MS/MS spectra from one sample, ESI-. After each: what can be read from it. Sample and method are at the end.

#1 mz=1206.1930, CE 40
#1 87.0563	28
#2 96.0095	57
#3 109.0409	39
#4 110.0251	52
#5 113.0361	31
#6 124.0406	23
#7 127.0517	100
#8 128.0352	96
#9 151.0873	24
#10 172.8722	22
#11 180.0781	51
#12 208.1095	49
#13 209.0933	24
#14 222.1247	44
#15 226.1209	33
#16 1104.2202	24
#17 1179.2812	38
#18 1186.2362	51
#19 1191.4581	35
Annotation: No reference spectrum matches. Formula: undetermined. The spectrum may be mixed. Observed at 741 s.

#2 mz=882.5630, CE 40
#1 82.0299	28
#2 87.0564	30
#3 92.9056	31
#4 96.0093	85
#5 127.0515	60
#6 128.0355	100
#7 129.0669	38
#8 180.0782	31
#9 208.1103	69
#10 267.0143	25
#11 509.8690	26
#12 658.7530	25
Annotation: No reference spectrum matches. Formula: undetermined. The spectrum may be mixed. Observed at 743 s.

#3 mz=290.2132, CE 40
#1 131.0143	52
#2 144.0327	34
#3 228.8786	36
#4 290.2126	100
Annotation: Tentative composition C18H28NO2-. The spectrum may be mixed. Observed at 782 s.

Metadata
Organism: Mus musculus
MS platform: Thermo Q Exactive HF hybrid Orbitrap
Run details: strain: FVB129 (wild-type control for FMR1); material: anterior cingulate cortex; genotype: wild type; treatment: WT; sample source: Anterior Cingulate Cortex; chromatography: Reversed phase; Thermo Hypersil GOLD aQ (100 x 2.1mm,1.9um)
Dataset: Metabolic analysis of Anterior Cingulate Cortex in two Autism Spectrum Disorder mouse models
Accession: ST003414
